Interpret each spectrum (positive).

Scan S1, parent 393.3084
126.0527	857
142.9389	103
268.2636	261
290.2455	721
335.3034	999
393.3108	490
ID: [M+Na]+ of C21H42N2O3; probably Myristamidopropyl betaine, CCCCCCCCCCCCCC(=O)NCCC[N+](C)(C)CC(=O)[O-] or a near isomer. Estimated probability 0.74. Eluted at 19.9 min.
Possible structures for C21H42N2O3 [M+Na]+ (probability): Myristamidopropyl betaine, CCCCCCCCCCCCCC(=O)NCCC[N+](C)(C)CC(=O)[O-], p=74%; not listed, p=26%
Annotated peaks: 126.0527 C4H9NNaO2+; 268.2636 C17H34NO+; 290.2455 C17H33NNaO+; 335.3034 C19H40N2NaO+ loss of C2H2O2; 393.3108 C21H42N2NaO3+ precursor

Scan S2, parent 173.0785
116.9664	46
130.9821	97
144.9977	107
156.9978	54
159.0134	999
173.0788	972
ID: Tentative composition C6H14NaO4+. This ion alone may not settle the call. Eluted at 19.9 min.

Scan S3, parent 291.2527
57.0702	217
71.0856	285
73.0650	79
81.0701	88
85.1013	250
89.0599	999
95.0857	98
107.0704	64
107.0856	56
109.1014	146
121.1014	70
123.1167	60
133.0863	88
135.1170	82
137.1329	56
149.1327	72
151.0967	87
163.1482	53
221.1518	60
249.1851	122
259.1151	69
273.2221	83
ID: Tentatively 2-[2-(2-decoxyethoxy)ethoxy]ethanol, CCCCCCCCCCOCCOCCOCCO or a related isomer (C16H34O4, [M+H]+). Estimated probability 0.63. Eluted at 19.9 min.
Possible structures for C16H34O4 [M+H]+ (probability): 2-[2-(2-decoxyethoxy)ethoxy]ethanol, CCCCCCCCCCOCCOCCOCCO, p=63%; 2-[2-[2-(7-methylnonoxy)ethoxy]ethoxy]ethanol, CCC(C)CCCCCCOCCOCCOCCO, p=4%; 2-[2-[2-(8-methylnonoxy)ethoxy]ethoxy]ethanol, CC(C)CCCCCCCOCCOCCOCCO, p=4%; 2-[2-[2-(3-methylnonoxy)ethoxy]ethoxy]ethanol, CCCCCCC(C)CCOCCOCCOCCO, p=3%; not listed, p=26%
Annotated peaks: 57.0702 C4H9+; 71.0856 C5H11+; 73.0650 C4H9O+; 81.0701 C6H9+; 85.1013 C6H13+; 95.0857 C7H11+; 107.0704 C4H11O3+; 107.0856 C8H11+; 109.1014 C8H13+; 121.1014 C9H13+; 123.1167 C9H15+; 135.1170 C10H15+; 137.1329 C10H17+; 149.1327 C11H17+; 151.0967 C6H15O4+

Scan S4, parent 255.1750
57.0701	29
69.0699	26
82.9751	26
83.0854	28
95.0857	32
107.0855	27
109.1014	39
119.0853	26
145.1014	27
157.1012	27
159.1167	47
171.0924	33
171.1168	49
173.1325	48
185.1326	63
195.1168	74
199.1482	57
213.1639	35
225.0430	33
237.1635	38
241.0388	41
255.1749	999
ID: Composition C13H28NaOS+; not identified further. This ion alone may not settle the call. Eluted at 20.0 min.

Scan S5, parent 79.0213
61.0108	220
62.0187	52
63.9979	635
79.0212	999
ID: [M+H]+ of C2H6OS: Dimethyl sulfoxide, C[S+](C)[O-]. Estimated probability 0.90. Eluted at 20.0 min.
Possible structures for C2H6OS [M+H]+ (probability): Dimethyl sulfoxide, C[S+](C)[O-], p=90%; not listed, p=10%
Annotated peaks: 61.0108 C2H5S+ loss of H2O; 79.0212 C2H7OS+ precursor

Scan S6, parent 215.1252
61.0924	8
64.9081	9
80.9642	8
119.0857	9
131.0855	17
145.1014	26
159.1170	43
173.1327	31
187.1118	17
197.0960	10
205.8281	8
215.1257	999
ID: No confident formula. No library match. Eluted at 20.0 min.

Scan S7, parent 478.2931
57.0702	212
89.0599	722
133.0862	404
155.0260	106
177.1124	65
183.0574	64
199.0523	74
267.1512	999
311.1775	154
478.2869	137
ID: Likely formula C24H41ClO6 ([M+NH4]+, ion C24H45ClNO6+). Estimated probability 0.71. Eluted at 20.0 min.
Possible structures for C24H41ClO6 [M+NH4]+ (probability): CC(C)(C)CC(C)(C)c1ccc(OCCOCCOCCOCCOCCO)c(Cl)c1 (in silico), p=20%; not listed, p=80%
Annotated peaks: 57.0702 C4H9+; 155.0260 C8H8ClO+; 183.0574 C10H12ClO+; 199.0523 C10H12ClO2+

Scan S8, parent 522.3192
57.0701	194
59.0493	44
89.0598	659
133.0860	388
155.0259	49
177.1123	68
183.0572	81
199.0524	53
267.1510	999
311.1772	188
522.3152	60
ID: Likely formula C26H45ClO7 ([M+NH4]+, ion C26H49ClNO7+). Estimated probability 0.89. Eluted at 20.0 min.
Possible structures for C26H45ClO7 [M+NH4]+ (probability): CC(C)(C)CC(C)(C)c1ccc(OCCOCCOCCOCCOCCOCCO)c(Cl)c1 (in silico), p=19%; not listed, p=81%
Annotated peaks: 57.0701 C4H9+; 59.0493 C3H7O+; 155.0259 C8H8ClO+; 183.0572 C10H12ClO+; 199.0524 C10H12ClO2+; 267.1510 C16H24ClO+; 522.3152 C26H49ClNO7+ precursor

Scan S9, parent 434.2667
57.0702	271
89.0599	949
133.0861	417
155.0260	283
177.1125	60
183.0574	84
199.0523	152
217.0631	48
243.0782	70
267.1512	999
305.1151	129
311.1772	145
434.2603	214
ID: Likely formula C22H37ClO5 ([M+NH4]+, ion C22H41ClNO5+). Likely class: Benzene and substituted derivatives. Estimated probability 0.97. Eluted at 20.0 min.
Possible structures for C22H37ClO5 [M+NH4]+ (probability): CC(C)(C)CC(C)(C)c1ccc(OCCOCCOCCOCCO)c(Cl)c1 (in silico), p=22%; not listed, p=78%
Annotated peaks: 57.0702 C4H9+; 155.0260 C8H8ClO+; 183.0574 C10H12ClO+; 199.0523 C10H12ClO2+; 217.0631 C10H14ClO3+; 305.1151 C14H22ClO5+

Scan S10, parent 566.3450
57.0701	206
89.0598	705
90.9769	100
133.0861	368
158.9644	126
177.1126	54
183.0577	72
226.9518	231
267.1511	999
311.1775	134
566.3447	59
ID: By mass alone: 133.0861 C6H13O3+, 89.0598 C4H9O2+, 57.0701 C4H9+. Possible markers: 133.0861 (polyethylene glycol unit), 89.0598 (polyethylene glycol unit). No confident formula. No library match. Eluted at 20.0 min.

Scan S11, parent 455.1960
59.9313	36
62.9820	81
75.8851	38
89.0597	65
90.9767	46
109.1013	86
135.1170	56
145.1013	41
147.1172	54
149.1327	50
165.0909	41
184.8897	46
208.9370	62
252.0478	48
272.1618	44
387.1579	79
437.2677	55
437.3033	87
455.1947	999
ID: Tentative composition C22H37ClKO5+. This ion alone may not settle the call. Eluted at 20.0 min.

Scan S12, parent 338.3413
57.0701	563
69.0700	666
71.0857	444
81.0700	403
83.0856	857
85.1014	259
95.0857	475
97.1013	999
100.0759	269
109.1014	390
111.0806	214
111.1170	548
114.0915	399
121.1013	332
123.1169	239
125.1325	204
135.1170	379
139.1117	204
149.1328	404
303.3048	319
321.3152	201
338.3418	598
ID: Likely formula C22H43NO ([M+H]+, ion C22H44NO+). Estimated probability 0.95. Eluted at 20.0 min.
Annotated peaks: 57.0701 C4H9+; 69.0700 C5H9+; 71.0857 C5H11+; 81.0700 C6H9+; 83.0856 C6H11+; 85.1014 C6H13+; 95.0857 C7H11+; 97.1013 C7H13+; 100.0759 C5H10NO+; 109.1014 C8H13+; 111.0806 C7H11O+; 111.1170 C8H15+; 114.0915 C6H12NO+; 121.1013 C9H13+; 123.1169 C9H15+; 125.1325 C9H17+; 135.1170 C10H15+; 139.1117 C9H15O+; 149.1328 C11H17+; 303.3048 C22H39+ loss of H2O + NH3; 321.3152 C22H41O+ loss of NH3; 338.3418 C22H44NO+ precursor

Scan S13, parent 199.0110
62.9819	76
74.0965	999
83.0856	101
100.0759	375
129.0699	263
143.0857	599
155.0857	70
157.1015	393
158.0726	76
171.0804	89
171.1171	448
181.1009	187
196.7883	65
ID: Reads as nickel adduct ion (NiC4H13O5+). This scan alone may not settle the call. Estimated probability 0.72. Eluted at 20.1 min.

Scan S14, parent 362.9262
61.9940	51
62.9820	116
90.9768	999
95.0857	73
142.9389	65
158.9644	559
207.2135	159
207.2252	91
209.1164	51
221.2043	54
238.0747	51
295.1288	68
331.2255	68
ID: Reads as salt cluster ion (C5H5O10Na6+). This scan alone may not settle the call. Estimated probability 0.92. Eluted at 20.1 min.

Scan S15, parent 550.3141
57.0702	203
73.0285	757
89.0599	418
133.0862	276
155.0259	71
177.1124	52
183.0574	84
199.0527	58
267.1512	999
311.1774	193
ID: Ranked ion formulas (unconfirmed): C26H49NO9P+ (score 0.75, explains 98%). Top candidate: [M+H]+ of C26H48NO9P. Under C26H49NO9P+: fragment formulas: 311.1774 C17H28O3P+, 199.0527 C9H12O3P+, 177.1124 C8H17O4+, 133.0862 C6H13O3+, 89.0599 C4H9O2+, 73.0285 C3H5O2+, 57.0702 C4H9+. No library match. Eluted at 20.1 min.

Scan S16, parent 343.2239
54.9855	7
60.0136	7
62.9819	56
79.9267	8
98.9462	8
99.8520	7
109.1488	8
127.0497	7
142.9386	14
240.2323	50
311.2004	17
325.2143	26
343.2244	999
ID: Tentative composition C20H32NaO3+. This scan alone may not settle the call. Eluted at 20.1 min.

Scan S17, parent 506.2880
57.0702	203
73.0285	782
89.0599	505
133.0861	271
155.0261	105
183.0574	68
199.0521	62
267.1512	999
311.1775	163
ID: Tentative composition C25H45ClNO7+. Estimated probability 0.69. Eluted at 20.1 min.
Possible structures for C25H41ClO7 [M+NH4]+ (probability): CC(C)(C)CC(C)(C)c1ccc(OCCOCCOCCOCCOCCOC=O)c(Cl)c1 (in silico), p=19%; not listed, p=81%
Annotated peaks: 57.0702 C4H9+; 73.0285 C3H5O2+; 155.0261 C8H8ClO+; 183.0574 C10H12ClO+; 199.0521 C10H12ClO2+; 267.1512 C16H24ClO+; 311.1775 C18H28ClO2+

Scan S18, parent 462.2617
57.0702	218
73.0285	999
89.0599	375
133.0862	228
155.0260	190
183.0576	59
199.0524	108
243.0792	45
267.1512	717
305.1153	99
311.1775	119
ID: Tentative composition C23H41ClNO6+. Estimated probability 0.58. Eluted at 20.1 min.
Possible structures for C23H37ClO6 [M+NH4]+ (probability): CC(C)(C)CC(C)(C)c1ccc(OCCOCCOCCOCCOC=O)c(Cl)c1 (in silico), p=19%; not listed, p=81%
Annotated peaks: 57.0702 C4H9+; 73.0285 C3H5O2+; 155.0260 C8H8ClO+; 183.0576 C10H12ClO+; 199.0524 C10H12ClO2+; 243.0792 C12H16ClO3+; 267.1512 C16H24ClO+; 305.1153 C14H22ClO5+; 311.1775 C18H28ClO2+

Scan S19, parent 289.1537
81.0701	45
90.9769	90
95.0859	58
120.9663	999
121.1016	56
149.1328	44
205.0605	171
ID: By mass alone: 121.1016 C9H13+, 95.0859 C7H11+. No confident formula. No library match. Eluted at 20.2 min.

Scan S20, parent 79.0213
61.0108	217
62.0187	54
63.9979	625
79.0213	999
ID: [M+H]+ of C2H6OS: Dimethyl sulfoxide, C[S+](C)[O-]. Estimated probability 0.90. Eluted at 20.2 min.
Possible structures for C2H6OS [M+H]+ (probability): Dimethyl sulfoxide, C[S+](C)[O-], p=90%; not listed, p=10%
Annotated peaks: 61.0108 C2H5S+ loss of H2O; 79.0213 C2H7OS+ precursor

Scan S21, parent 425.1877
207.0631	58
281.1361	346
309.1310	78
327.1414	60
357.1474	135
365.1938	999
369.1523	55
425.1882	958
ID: Ranked ion formulas (unconfirmed): C15H29N4O10+ (score 0.19, explains 75%). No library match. Eluted at 20.2 min.

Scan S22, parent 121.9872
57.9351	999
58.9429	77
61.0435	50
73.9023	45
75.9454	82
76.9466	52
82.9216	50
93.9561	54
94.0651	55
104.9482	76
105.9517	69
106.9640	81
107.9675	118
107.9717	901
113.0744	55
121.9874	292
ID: Reads as inorganic or metal-containing ion. Estimated probability 0.80. Eluted at 20.2 min.

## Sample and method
Instrument: Q Exactive HF
Study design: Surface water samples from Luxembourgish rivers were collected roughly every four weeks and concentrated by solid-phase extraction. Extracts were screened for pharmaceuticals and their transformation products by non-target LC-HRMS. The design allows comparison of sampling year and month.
This injection: extract: solid-phase extraction (HLB disk), acetonitrile/water 10:90; setting: river, Luxembourg monitoring; method: LC-HRMS Q Exactive HF, positive mode; material: river surface water
Title: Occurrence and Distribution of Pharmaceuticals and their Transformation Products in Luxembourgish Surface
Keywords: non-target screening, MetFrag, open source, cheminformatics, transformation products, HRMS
